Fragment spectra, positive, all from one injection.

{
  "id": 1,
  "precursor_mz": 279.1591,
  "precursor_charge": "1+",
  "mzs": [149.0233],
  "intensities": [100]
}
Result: [M+H]+ of C16H22O4; a weak lead is Dibutyl phthalate, CCCCOC(=O)c1ccccc1C(=O)OCCCC or something close to it. Likely class: Benzene and substituted derivatives. Observed at 580 s. Energy setting: 30.
Candidates for C16H22O4 [M+H]+, with the chance of each: Dibutyl phthalate, CCCCOC(=O)c1ccccc1C(=O)OCCCC (0.48) | Diisobutyl phthalate, CC(C)COC(=O)c1ccccc1C(=O)OCC(C)C (0.07) | Octyl hydrogen phthalate, CCCCCCCCOC(=O)c1ccccc1C(=O)O (0.05) | not listed (0.40)
Fragment ions: m/z 149.0233 C8H5O3+

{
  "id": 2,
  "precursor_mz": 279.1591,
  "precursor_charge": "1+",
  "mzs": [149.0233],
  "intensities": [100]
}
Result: [M+H]+ of C16H22O4; a weak lead is Dibutyl phthalate, CCCCOC(=O)c1ccccc1C(=O)OCCCC or something close to it. Observed at 577 s. Energy setting: 30.
Candidates for C16H22O4 [M+H]+, with the chance of each: Dibutyl phthalate, CCCCOC(=O)c1ccccc1C(=O)OCCCC (0.48) | Diisobutyl phthalate, CC(C)COC(=O)c1ccccc1C(=O)OCC(C)C (0.07) | Octyl hydrogen phthalate, CCCCCCCCOC(=O)c1ccccc1C(=O)O (0.06) | not listed (0.39)
Fragment ions: m/z 149.0233 C8H5O3+

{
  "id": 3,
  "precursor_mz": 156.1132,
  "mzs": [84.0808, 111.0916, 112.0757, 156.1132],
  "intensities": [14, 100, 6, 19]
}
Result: C7H14N3O+; most likely C7H13N3O as [M+H]+. No structure assigned. Likely class: Carboxylic acids and derivatives. Observed at 579 s. Energy setting: 30.
Fragment ions: m/z 156.1132 C7H14N3O+ precursor | m/z 112.0757 C6H10NO+ (CH4N2 lost) | m/z 111.0916 C6H11N2+ (CH3NO lost) | m/z 84.0808 C5H10N+ (C2H4N2O lost)

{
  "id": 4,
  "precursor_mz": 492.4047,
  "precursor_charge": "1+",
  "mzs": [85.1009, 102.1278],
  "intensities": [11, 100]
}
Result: Best ion formula, uncertain: C30H54NO4+. Observed at 581 s. Energy setting: 30.
Fragment ions: m/z 102.1278 C6H16N+ | m/z 85.1009 C6H13+

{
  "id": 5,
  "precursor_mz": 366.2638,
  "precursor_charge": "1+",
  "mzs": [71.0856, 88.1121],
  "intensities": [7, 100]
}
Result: Best ion formula, uncertain: C21H36NO4+. Observed at 576 s. Energy setting: 30.
Fragment ions: m/z 88.1121 C5H14N+ | m/z 71.0856 C5H11+

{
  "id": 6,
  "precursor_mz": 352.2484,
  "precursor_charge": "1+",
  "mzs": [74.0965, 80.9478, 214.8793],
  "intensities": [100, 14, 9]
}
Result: Best ion formula, uncertain: C20H34NO4+. A better scan would help confirm this. Observed at 577 s. Energy setting: 30.
Fragment ions: m/z 74.0965 C4H12N+

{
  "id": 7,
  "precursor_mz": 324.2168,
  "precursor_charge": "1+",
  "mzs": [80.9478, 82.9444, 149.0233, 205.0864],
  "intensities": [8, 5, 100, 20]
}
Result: C18H30NO4+; most likely C18H26O4 as [M+NH4]+. No structure assigned. Observed at 580 s. Energy setting: 30.
Candidates for C18H26O4 [M+NH4]+, with the chance of each: 1-O-butyl 2-O-hexyl benzene-1,2-dicarboxylate, CCCCCCOC(=O)c1ccccc1C(=O)OCCCC (0.12) | not listed (0.88)
Fragment ions: m/z 149.0233 C8H5O3+

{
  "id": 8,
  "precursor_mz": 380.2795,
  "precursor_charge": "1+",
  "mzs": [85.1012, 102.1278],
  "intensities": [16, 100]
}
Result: Best ion formula, uncertain: C22H38NO4+. Observed at 578 s. Energy setting: 30.
Fragment ions: m/z 102.1278 C6H16N+ | m/z 85.1012 C6H13+

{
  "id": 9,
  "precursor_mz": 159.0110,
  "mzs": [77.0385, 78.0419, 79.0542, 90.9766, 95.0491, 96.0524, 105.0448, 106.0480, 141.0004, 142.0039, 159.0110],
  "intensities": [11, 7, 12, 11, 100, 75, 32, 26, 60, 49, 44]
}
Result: [M+H]+ of C6H6O3S: Benzenesulfonic acid, O=S(=O)(O)c1ccccc1. The spectrum may be mixed. Observed at 576 s. Energy setting: 30.

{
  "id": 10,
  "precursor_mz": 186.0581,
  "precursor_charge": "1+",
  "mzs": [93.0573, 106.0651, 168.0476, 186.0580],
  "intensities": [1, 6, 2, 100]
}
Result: Best ion formula, uncertain: C8H12NO2S+. The call may need more than this one scan. Observed at 578 s. Energy setting: 30.
Fragment ions: m/z 186.0580 C8H12NO2S+ precursor | m/z 168.0476 C8H10NOS+ (H2O lost) | m/z 106.0651 C7H8N+ (CH4O2S lost) | m/z 93.0573 C6H7N+•

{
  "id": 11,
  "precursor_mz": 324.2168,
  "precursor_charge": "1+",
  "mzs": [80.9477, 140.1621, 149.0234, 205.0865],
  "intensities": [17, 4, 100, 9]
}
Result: C18H30NO4+; most likely C18H26O4 as [M+NH4]+. No structure assigned. Observed at 578 s. Energy setting: 30.
Candidates for C18H26O4 [M+NH4]+, with the chance of each: 1-O-butyl 2-O-hexyl benzene-1,2-dicarboxylate, CCCCCCOC(=O)c1ccccc1C(=O)OCCCC (0.12) | not listed (0.88)
Fragment ions: m/z 149.0234 C8H5O3+

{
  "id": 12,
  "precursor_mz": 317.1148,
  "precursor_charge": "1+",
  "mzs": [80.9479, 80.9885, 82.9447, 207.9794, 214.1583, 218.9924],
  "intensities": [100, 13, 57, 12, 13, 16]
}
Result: Ion formula C16H22KO4+; adduct and structure open. This ion alone may not settle the call. Some main peaks are unassigned, so the spectrum may be mixed. Observed at 577 s. Energy setting: 30.

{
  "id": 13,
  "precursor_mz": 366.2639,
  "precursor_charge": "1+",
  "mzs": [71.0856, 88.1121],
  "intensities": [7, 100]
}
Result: Best ion formula, uncertain: C21H36NO4+. Observed at 579 s. Energy setting: 30.
Fragment ions: m/z 88.1121 C5H14N+ | m/z 71.0856 C5H11+

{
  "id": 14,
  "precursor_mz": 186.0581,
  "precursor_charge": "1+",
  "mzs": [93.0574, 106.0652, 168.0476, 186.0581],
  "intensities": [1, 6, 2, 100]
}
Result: Best ion formula, uncertain: C8H12NO2S+. The call may need more than this one scan. Observed at 581 s. Energy setting: 30.
Fragment ions: m/z 186.0581 C8H12NO2S+ precursor | m/z 168.0476 C8H10NOS+ (H2O lost) | m/z 106.0652 C7H8N+ (CH4O2S lost) | m/z 93.0574 C6H7N+•

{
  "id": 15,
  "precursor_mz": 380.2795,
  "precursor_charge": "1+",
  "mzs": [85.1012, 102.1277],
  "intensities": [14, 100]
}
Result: Best ion formula, uncertain: C22H38NO4+. Observed at 580 s. Energy setting: 30.
Fragment ions: m/z 102.1277 C6H16N+ | m/z 85.1012 C6H13+

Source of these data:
Organism: Homo sapiens
Instrument: Thermo Q Exactive HF hybrid Orbitrap
Run details: treatment: fatty acid supplementation; method: reversed phase C18, positive mode; material: iPSC-derived cardiomyocytes; mass range: lowmz; time: 6 days; genotype: HADHA mutant
Data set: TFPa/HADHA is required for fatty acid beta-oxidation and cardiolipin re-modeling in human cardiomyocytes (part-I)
